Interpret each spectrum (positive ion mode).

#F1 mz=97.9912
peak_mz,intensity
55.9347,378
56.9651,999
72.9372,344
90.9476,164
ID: Likely inorganic or metal-containing ion. Confidence 0.80. Retention time: 4.8 min.

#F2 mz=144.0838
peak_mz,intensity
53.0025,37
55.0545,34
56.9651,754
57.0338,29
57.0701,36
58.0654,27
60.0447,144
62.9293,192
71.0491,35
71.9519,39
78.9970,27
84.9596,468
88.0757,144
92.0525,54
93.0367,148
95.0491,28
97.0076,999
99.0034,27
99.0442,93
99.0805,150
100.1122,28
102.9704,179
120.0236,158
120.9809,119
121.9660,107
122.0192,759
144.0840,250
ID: No confident match or formula. Retention time: 4.7 min.

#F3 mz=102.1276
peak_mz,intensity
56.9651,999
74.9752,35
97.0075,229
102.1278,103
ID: Best ion formula, uncertain: C6H16N+. Some main peaks are unassigned, so the spectrum may be mixed. Retention time: 4.8 min.

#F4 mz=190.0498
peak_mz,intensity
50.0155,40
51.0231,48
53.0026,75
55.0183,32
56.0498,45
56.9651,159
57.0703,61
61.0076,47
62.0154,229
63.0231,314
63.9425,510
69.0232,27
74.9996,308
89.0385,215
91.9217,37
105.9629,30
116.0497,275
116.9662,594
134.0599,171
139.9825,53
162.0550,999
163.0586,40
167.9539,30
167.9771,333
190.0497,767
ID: [M+H]+ of C10H7NO3; best candidate, uncertain: Kynurenic acid, O=C(O)c1cc(=O)c2ccccc2[nH]1. Confidence 0.52. Retention time: 4.8 min.
Peak formulas, by exact mass: 51.0231: C4H3+ (C6H5NO3 lost) | 53.0026: C3HO+ (C7H7NO2 lost) | 63.0231: C5H3+ (C5H5NO3 lost) | 89.0385: C7H5+ (C3H3NO3 lost) | 116.0497: C8H6N+ (C2H2O3 lost) | 134.0599: C8H8NO+ (C2O2 lost) | 162.0550: C9H8NO2+ (CO lost) | 190.0497: precursor
Candidates for C10H7NO3 [M+H]+, with the chance of each: 0.52 Kynurenic acid, O=C(O)c1cc(=O)c2ccccc2[nH]1 | 0.26 8-hydroxy-2-quinolinecarboxylic acid, O=C(O)c1ccc2cccc(O)c2n1 | 0.07 3-Hydroxyquinoline-2-carboxylic acid, O=C(O)c1nc2ccccc2cc1O | 0.15 something else

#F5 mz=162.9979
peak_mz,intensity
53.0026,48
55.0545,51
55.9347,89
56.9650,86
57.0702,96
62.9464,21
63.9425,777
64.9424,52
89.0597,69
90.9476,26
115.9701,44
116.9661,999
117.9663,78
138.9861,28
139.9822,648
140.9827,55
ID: Likely inorganic or metal-containing ion. Confidence 0.80. Retention time: 4.7 min.

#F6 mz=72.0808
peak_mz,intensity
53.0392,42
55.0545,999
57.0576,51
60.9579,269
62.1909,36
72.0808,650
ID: The ion is C4H10N+. Confidence 1.00. Retention time: 4.7 min.
Peak formulas, by exact mass: 55.0545: C4H7+ (NH3 lost) | 72.0808: precursor

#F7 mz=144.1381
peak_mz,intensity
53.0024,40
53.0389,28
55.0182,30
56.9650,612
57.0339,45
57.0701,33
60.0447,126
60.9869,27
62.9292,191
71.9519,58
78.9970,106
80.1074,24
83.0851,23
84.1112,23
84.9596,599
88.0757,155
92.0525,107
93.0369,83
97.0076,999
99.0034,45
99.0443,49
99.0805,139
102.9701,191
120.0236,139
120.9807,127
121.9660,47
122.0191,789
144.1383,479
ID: Best ion formula, uncertain: C8H18NO+. This scan alone may not settle the call. Some main peaks are unassigned, so the spectrum may be mixed. Retention time: 4.7 min.

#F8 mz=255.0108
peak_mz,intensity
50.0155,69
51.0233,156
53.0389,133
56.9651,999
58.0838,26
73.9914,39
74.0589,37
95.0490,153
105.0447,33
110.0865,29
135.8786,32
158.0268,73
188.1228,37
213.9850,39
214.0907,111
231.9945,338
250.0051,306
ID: By mass alone: 53.0389 C4H5+, 51.0233 C4H3+. Retention time: 4.7 min.

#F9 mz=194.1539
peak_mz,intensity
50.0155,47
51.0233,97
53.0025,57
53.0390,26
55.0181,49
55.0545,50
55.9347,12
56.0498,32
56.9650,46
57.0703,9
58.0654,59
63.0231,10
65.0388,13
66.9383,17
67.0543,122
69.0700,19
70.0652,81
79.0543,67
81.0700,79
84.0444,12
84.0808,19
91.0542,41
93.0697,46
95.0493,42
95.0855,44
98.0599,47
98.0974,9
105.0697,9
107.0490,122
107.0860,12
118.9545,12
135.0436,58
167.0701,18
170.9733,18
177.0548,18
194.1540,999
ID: Best ion formula, uncertain: C12H20NO+. Confidence 0.75. Retention time: 4.8 min.
Peak formulas, by exact mass: 50.0155: C4H2+• | 51.0233: C4H3+ (C8H17NO lost) | 53.0025: C3HO+ (C9H19N lost) | 53.0390: C4H5+ (C8H15NO lost) | 55.0181: C3H3O+ (C9H17N lost) | 55.0545: C4H7+ (C8H13NO lost) | 56.0498: C3H6N+ (C9H14O lost) | 57.0703: C4H9+ (C8H11NO lost) | 58.0654: C3H8N+ (C9H12O lost) | 63.0231: C5H3+ (C7H17NO lost) | 65.0388: C5H5+ (C7H15NO lost) | 67.0543: C5H7+ (C7H13NO lost) | 69.0700: C5H9+ (C7H11NO lost) | 70.0652: C4H8N+ (C8H12O lost) | 79.0543: C6H7+ (C6H13NO lost) | 81.0700: C6H9+ (C6H11NO lost) | 84.0444: C4H6NO+ (C8H14 lost) | 84.0808: C5H10N+ (C7H10O lost) | 91.0542: C7H7+ (C5H13NO lost) | 93.0697: C7H9+ (C5H11NO lost) | 95.0493: C6H7O+ (C6H13N lost) | 95.0855: C7H11+ (C5H9NO lost) | 98.0599: C5H8NO+ (C7H12 lost) | 98.0974: C6H12N+ (C6H8O lost) | 105.0697: C8H9+ (C4H11NO lost) | 107.0490: C7H7O+ (C5H13N lost) | 107.0860: C8H11+ (C4H9NO lost) | 194.1540: precursor

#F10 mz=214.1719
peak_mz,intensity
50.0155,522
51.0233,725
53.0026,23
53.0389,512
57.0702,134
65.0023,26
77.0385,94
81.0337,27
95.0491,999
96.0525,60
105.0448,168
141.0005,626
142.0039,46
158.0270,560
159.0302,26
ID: No annotation. Retention time: 4.8 min.

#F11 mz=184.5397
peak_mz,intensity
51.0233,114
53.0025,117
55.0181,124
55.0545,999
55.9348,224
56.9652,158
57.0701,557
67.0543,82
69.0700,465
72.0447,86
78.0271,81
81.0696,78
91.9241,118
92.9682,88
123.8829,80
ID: Unassigned. Retention time: 4.8 min.

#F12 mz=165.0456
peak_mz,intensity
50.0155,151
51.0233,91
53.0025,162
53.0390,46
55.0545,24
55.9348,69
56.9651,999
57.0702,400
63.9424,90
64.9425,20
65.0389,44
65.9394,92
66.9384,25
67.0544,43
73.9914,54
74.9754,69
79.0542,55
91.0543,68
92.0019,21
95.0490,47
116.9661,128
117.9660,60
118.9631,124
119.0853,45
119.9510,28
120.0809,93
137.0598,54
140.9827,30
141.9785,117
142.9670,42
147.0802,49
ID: By mass alone: 91.0543 C7H7+, 79.0542 C6H7+, 51.0233 C4H3+. Retention time: 4.7 min.

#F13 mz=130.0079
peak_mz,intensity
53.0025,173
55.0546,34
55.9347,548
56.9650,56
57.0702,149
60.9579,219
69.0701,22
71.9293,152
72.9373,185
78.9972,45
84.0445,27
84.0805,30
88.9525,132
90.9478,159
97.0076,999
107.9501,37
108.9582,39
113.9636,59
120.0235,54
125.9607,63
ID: Likely inorganic or metal-containing ion. Confidence 0.80. Retention time: 4.8 min.

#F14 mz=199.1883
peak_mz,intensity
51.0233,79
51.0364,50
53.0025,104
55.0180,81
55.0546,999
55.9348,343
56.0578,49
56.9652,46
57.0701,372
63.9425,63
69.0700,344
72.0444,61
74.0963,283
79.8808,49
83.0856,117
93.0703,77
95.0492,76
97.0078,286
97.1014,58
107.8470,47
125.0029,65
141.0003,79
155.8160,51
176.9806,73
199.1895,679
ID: By mass alone: 74.0963 C4H12N+. Retention time: 4.8 min.

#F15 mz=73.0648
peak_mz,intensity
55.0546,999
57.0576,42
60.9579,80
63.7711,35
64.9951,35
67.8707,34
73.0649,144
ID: Ion C4H9O+, likely [M+H]+ of C4H8O; structure open. Confidence 0.95. Retention time: 4.7 min.
Peak formulas, by exact mass: 55.0546: C4H7+ (H2O lost) | 73.0649: precursor
Candidates for C4H8O [M+H]+, with the chance of each: 0.34 Tetrahydrofuran, C1CCOC1 | 0.08 Butanone, CCC(C)=O | 0.06 2-methylpropanal, CC(C)C=O | 0.03 Cyclobutanol, OC1CCC1 | 0.49 something else

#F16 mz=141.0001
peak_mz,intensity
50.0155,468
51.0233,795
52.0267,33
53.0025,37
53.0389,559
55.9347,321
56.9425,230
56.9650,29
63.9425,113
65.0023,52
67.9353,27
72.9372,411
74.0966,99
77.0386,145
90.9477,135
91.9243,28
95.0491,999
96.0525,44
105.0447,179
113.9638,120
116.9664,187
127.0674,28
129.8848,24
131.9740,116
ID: The ion is C6H5O2S+. Some main peaks are unassigned, so the spectrum may be mixed. Retention time: 4.8 min.

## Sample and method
Species: Homo sapiens
Instrument: Q Exactive
This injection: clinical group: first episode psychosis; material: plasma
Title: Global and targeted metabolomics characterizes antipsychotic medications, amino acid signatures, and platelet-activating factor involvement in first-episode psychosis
